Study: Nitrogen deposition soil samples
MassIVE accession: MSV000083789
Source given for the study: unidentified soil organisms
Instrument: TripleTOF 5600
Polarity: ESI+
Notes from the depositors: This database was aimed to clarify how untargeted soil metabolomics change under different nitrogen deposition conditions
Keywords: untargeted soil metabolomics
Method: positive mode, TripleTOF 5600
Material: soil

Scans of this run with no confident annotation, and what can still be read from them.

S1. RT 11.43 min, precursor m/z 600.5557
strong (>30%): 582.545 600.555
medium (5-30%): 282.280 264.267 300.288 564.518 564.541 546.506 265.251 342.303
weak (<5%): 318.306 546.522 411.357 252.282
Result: C36H74NO5+; most likely C36H73NO5 as [M+H]+. No structure assigned. (p = 0.97).
Assigned peaks: 600.555 C36H74NO5+ (precursor); 582.545 C36H72NO4+; 546.522 C36H68NO2+; 546.506 C32H68NO5+; 342.303 C20H40NO3+; 300.288 C18H38NO2+; 282.280 C18H36NO+; 265.251 C18H33O+; 264.267 C18H34N+

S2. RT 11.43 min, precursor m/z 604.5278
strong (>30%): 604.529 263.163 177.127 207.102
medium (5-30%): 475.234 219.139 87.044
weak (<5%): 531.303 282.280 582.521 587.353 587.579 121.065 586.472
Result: Best ion formula, uncertain: C38H70NO4+. (p = 0.58).
Assigned peaks: 604.529 C38H70NO4+ (precursor); 282.280 C18H36NO+; 263.163 C16H23O3+; 219.139 C14H19O2+; 207.102 C12H15O3+; 177.127 C12H17O+; 121.065 C8H9O+; 87.044 C4H7O2+

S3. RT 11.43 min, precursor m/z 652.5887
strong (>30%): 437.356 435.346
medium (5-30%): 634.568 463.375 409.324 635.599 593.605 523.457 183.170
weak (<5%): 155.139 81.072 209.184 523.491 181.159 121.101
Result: Best ion formula, uncertain: C40H78NO5+. Another ion of the same compound would help confirm this. Much of the strong signal is not assigned to this ion.

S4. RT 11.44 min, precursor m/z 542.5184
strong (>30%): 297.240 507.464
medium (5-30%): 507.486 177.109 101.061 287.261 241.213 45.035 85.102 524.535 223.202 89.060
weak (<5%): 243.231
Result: Best ion formula, uncertain: C33H68NO4+. A better scan would help confirm this.

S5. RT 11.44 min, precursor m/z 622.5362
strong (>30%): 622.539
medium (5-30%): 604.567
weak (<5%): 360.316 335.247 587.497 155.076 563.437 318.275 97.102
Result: The ion is C36H73NNaO5+. Another ion of the same compound would help confirm this.

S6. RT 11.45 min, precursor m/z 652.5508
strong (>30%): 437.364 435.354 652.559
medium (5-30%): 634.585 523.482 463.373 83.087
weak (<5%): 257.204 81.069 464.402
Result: The ion is C39H74NO6+. A better scan would help confirm this. (p = 0.96).
Assigned peaks: 437.364 C27H49O4+

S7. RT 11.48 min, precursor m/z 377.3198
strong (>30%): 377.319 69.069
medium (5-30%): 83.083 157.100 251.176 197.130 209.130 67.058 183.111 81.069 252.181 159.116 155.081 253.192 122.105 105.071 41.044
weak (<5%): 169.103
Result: Best ion formula, uncertain: C28H41+. A better scan would help confirm this.

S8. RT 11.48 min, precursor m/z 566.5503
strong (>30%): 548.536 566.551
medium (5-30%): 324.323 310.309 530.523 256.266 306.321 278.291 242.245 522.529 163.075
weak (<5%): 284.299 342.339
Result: C36H72NO3+; most likely C36H71NO3 as [M+H]+. No structure assigned. A better scan would help confirm this. (p = 0.79).
Assigned peaks: 566.551 C36H72NO3+ (precursor); 548.536 C36H70NO2+; 310.309 C20H40NO+

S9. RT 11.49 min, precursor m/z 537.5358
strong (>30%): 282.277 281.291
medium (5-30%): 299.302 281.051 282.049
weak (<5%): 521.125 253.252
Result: Tentatively N-[2-(hexadecanoylamino)ethyl]hexadecanamide, CCCCCCCCCCCCCCCC(=O)NCCNC(=O)CCCCCCCCCCCCCCC or a related isomer (C34H68N2O2, [M+H]+). Class: Fatty Acyls. A better scan would help confirm this. (p = 0.69).
Assigned peaks: 282.277 C18H36NO+
Chance of each structure for C34H68N2O2 [M+H]+: 0.69 N-[2-(hexadecanoylamino)ethyl]hexadecanamide, CCCCCCCCCCCCCCCC(=O)NCCNC(=O)CCCCCCCCCCCCCCC; 0.31 other

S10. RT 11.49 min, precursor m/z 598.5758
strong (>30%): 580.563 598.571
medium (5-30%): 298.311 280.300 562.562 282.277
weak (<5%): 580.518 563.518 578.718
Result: Tentatively the lipid Cer 37:0;O3 (C37H75NO4, [M+H]+). (p = 0.59).
Assigned peaks: 598.571 C37H76NO4+ (precursor); 580.563 C37H74NO3+; 298.311 C19H40NO+; 282.277 C18H36NO+; 280.300 C19H38N+

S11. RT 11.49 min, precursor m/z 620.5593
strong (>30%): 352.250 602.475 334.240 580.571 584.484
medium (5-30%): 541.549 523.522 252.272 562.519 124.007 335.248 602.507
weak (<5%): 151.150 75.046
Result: Best ion formula, uncertain: C37H75NNaO4+. Another ion of the same compound would help confirm this.

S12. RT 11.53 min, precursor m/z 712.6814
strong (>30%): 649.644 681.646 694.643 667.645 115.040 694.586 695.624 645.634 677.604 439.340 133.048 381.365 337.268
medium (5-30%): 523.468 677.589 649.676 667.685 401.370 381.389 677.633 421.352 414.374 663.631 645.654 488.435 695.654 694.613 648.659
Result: Best ion formula, uncertain: C44H90NO5+.

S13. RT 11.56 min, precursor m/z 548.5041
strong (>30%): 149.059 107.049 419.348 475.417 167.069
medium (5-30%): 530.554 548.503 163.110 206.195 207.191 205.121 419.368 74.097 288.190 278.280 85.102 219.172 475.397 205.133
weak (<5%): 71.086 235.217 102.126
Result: Tentatively Irganox 1076, CCCCCCCCCCCCCCCCCCOC(=O)CCc1cc(C(C)(C)C)c(O)c(C(C)(C)C)c1 or a related isomer (C35H62O3, [M+NH4]+). A better scan would help confirm this. (p = 0.56).
Assigned peaks: 548.503 C35H66NO3+ (precursor); 475.417 C31H55O3+; 205.121 C13H17O2+; 149.059 C9H9O2+; 107.049 C7H7O+; 85.102 C6H13+; 71.086 C5H11+
Chance of each structure for C35H62O3 [M+NH4]+: 0.56 Irganox 1076, CCCCCCCCCCCCCCCCCCOC(=O)CCc1cc(C(C)(C)C)c(O)c(C(C)(C)C)c1; 0.05 octadecyl 3-(2,3-ditert-butyl-4-hydroxyphenyl)propanoate, CCCCCCCCCCCCCCCCCCOC(=O)CCc1ccc(O)c(C(C)(C)C)c1C(C)(C)C; 0.04 octadecyl 3-(2,6-ditert-butyl-4-hydroxyphenyl)propanoate, CCCCCCCCCCCCCCCCCCOC(=O)CCc1c(C(C)(C)C)cc(O)cc1C(C)(C)C; 0.03 CC(C)CCCCCCCCCCCCCCCOC(=O)CCc1cc(C(C)(C)C)c(O)c(C(C)(C)C)c1; 0.32 other

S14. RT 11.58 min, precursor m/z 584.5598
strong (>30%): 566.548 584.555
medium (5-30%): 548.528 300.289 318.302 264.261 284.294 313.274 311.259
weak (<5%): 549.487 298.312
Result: Tentatively the lipid Cer 36:0;O3 (C36H73NO4, [M+H]+). (p = 0.58).
Assigned peaks: 584.555 C36H74NO4+ (precursor); 566.548 C36H72NO3+; 318.302 C18H40NO3+; 313.274 C19H37O3+; 311.259 C19H35O3+; 300.289 C18H38NO2+; 284.294 C18H38NO+

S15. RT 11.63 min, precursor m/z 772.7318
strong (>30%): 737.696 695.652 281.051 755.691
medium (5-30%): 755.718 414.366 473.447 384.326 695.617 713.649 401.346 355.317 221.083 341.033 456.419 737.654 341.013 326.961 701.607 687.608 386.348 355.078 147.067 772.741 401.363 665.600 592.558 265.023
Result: Losses from the precursor: H2O + NH3 to 737.696. No formula scored well. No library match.

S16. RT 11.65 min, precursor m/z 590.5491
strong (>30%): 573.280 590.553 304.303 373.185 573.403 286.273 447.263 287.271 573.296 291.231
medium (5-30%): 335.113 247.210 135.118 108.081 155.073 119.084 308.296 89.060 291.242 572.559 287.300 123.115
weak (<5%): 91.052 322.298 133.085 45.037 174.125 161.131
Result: Best ion formula, uncertain: C38H72NO3+. Another ion of the same compound would help confirm this.

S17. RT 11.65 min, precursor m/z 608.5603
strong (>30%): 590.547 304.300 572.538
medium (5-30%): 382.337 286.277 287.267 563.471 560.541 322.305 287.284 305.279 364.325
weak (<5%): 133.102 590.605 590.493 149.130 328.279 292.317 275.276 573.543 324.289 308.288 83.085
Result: Probably Cer 38:2;O3, C38H73NO4, as [M+H]+. A better scan would help confirm this. (p = 0.80).
Assigned peaks: 590.547 C38H72NO3+; 572.538 C38H70NO2+; 560.541 C37H70NO2+; 304.300 C21H38N+; 133.102 C10H13+

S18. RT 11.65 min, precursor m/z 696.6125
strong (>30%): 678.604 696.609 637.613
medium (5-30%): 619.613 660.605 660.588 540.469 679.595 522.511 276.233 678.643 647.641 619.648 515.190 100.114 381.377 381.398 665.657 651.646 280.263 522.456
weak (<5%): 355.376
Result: Best ion formula, uncertain: C42H82NO6+. (p = 0.85).
Assigned peaks: 696.609 C42H82NO6+ (precursor); 678.604 C42H80NO5+; 660.588 C42H78NO4+; 637.613 C41H81O4+; 280.263 C18H34NO+; 276.233 C18H30NO+

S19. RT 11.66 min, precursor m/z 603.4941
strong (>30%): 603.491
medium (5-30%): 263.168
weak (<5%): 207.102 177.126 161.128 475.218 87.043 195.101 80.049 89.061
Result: Fragments with one fitting formula: 87.043 C4H7O2+, 80.049 C5H6N+. Candidate ion formulas, none certain: C33H67N2O7+ (score 0.19, explains 85%). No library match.
